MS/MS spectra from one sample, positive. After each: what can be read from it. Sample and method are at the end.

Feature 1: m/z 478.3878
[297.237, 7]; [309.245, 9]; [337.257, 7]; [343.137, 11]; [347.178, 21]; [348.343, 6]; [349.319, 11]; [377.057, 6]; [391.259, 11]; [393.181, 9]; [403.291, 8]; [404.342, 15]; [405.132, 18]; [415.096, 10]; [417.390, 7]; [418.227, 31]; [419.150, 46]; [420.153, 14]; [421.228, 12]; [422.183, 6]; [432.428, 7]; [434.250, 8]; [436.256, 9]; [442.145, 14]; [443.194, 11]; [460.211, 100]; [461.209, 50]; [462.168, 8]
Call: Tentative composition C29H52NO4+. A better scan would help confirm this. Some main peaks are unassigned, so the spectrum may be mixed. It comes off at 26.0 min.

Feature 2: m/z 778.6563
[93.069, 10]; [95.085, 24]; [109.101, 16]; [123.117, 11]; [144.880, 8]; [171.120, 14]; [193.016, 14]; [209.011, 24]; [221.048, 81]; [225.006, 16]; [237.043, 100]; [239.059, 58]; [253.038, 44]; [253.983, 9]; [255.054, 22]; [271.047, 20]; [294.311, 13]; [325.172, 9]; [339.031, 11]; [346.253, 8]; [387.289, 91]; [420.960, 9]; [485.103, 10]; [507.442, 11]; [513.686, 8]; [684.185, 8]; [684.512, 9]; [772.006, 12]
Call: Fragments with one fitting formula: 123.117 C9H15+, 109.101 C8H13+, 95.085 C7H11+, 93.069 C7H9+. It comes off at 26.2 min.

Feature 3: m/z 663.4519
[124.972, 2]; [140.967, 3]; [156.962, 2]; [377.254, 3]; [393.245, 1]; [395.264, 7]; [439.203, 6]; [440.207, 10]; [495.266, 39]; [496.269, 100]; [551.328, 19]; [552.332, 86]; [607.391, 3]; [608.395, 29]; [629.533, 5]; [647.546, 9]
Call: [M+H]+ of C42H63O4P, probably Tris(2,4-di-tert-butylphenyl)phosphate, CC(C)(C)c1ccc(OP(=O)(Oc2ccc(C(C)(C)C)cc2C(C)(C)C)Oc2ccc(C(C)(C)C)cc2C(C)(C)C)c(C(C)(C)C)c1. It comes off at 26.2 min.

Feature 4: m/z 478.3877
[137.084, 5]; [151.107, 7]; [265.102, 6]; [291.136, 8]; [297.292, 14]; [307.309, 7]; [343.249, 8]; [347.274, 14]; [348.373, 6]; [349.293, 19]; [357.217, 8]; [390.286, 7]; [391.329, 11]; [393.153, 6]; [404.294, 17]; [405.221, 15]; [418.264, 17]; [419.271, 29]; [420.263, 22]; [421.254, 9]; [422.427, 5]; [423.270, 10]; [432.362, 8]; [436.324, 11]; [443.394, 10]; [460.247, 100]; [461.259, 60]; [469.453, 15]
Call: Tentative composition C29H52NO4+. Some main peaks are unassigned, so the spectrum may be mixed. It comes off at 26.3 min.

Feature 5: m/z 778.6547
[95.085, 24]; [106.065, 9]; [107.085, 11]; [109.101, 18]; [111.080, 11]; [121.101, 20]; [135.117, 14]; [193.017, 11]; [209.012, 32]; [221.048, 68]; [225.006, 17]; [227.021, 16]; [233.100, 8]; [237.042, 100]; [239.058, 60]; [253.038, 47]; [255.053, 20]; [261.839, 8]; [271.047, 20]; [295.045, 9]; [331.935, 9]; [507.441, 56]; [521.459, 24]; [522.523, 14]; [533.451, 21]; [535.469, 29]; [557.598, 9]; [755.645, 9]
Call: Fragments with one fitting formula: 135.117 C10H15+, 121.101 C9H13+, 111.080 C7H11O+, 109.101 C8H13+, 107.085 C8H11+, 106.065 C7H8N+, 95.085 C7H11+. It comes off at 26.4 min.

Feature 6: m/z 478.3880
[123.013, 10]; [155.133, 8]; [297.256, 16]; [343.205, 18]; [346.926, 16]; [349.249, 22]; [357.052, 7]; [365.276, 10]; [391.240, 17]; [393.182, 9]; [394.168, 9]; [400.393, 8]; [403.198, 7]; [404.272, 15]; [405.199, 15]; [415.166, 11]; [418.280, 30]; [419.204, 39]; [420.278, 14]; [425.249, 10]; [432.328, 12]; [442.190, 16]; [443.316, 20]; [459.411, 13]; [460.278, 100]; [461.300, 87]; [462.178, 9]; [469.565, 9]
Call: Tentative composition C29H52NO4+. A better scan would help confirm this. Some main peaks are unassigned, so the spectrum may be mixed. It comes off at 26.5 min.

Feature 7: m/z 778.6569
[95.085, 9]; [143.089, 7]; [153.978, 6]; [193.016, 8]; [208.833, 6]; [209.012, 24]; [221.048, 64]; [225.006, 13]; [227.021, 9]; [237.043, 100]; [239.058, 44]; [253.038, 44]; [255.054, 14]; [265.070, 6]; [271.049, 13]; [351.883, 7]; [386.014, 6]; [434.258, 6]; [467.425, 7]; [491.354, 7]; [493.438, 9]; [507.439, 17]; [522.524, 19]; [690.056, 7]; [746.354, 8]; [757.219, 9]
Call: Tentative composition C47H88NO7+. A better scan would help confirm this. It comes off at 26.6 min.

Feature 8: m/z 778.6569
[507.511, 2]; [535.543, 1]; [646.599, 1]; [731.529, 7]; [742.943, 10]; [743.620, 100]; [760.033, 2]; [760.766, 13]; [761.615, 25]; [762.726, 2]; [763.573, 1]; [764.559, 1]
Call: Tentatively the lipid HexCer 41:2;O2 (C47H89NO8, [M+H-H2O]+). A better scan would help confirm this. It comes off at 26.6 min.
Peak assignments: 743.620 C47H83O6+ (H2O + NH3 lost)

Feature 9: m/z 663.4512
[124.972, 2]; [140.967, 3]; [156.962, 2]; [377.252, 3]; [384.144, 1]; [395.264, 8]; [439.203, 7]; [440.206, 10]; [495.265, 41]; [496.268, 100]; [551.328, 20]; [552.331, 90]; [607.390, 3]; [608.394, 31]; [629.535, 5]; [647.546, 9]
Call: [M+H]+ of C42H63O4P, probably Tris(2,4-di-tert-butylphenyl)phosphate, CC(C)(C)c1ccc(OP(=O)(Oc2ccc(C(C)(C)C)cc2C(C)(C)C)Oc2ccc(C(C)(C)C)cc2C(C)(C)C)c(C(C)(C)C)c1. It comes off at 26.6 min.

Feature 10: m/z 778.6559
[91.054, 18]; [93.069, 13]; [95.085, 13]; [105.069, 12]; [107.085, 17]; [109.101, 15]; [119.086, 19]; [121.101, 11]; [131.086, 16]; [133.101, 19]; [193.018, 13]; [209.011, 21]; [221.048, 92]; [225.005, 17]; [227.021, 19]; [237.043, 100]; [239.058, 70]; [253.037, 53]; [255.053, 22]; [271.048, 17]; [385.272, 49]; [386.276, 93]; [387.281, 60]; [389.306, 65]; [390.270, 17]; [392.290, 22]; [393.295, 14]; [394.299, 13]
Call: Tentative composition C47H88NO7+. A better scan would help confirm this. It comes off at 26.7 min.

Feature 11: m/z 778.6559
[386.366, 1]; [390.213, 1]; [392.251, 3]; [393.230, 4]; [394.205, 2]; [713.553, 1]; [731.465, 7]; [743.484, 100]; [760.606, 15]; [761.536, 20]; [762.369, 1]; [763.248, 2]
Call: Tentative composition C47H88NO7+. A better scan would help confirm this. Some main peaks are unassigned, so the spectrum may be mixed. It comes off at 26.7 min.

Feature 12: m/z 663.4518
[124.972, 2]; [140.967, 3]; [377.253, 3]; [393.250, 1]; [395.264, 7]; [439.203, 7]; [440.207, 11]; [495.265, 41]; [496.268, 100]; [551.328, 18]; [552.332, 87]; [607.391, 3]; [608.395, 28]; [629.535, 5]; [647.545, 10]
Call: [M+H]+ of C42H63O4P, probably Tris(2,4-di-tert-butylphenyl)phosphate, CC(C)(C)c1ccc(OP(=O)(Oc2ccc(C(C)(C)C)cc2C(C)(C)C)Oc2ccc(C(C)(C)C)cc2C(C)(C)C)c(C(C)(C)C)c1. It comes off at 26.8 min.

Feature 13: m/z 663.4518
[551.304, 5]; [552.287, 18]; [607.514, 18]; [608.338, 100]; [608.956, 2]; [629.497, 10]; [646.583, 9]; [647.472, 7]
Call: The ion is C42H64O4P+. A better scan would help confirm this. Some main peaks are unassigned, so the spectrum may be mixed. It comes off at 26.8 min.

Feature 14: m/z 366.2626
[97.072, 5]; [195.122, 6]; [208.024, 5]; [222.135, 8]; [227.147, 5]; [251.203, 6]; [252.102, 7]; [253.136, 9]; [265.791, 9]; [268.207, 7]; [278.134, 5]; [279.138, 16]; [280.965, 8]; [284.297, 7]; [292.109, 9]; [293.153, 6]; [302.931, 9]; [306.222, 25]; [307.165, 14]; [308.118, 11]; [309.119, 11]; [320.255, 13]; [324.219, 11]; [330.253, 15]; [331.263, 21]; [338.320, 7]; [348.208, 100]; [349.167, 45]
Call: Tentative composition C21H36NO4+. Some main peaks are unassigned, so the spectrum may be mixed. It comes off at 26.8 min.

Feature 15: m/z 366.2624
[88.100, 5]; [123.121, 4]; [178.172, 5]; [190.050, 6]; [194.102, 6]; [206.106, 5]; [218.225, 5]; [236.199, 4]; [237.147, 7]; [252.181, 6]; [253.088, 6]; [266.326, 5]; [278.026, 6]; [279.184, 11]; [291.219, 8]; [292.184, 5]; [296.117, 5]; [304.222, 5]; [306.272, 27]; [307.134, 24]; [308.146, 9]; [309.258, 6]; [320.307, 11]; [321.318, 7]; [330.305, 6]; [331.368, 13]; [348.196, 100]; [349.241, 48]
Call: Tentative composition C21H36NO4+. A better scan would help confirm this. Some main peaks are unassigned, so the spectrum may be mixed. It comes off at 27.0 min.

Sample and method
MS platform: LTQ Velos ETD
Run details: run type: pooled QC; method: LC-MS/MS lipidomics, positive mode
Title: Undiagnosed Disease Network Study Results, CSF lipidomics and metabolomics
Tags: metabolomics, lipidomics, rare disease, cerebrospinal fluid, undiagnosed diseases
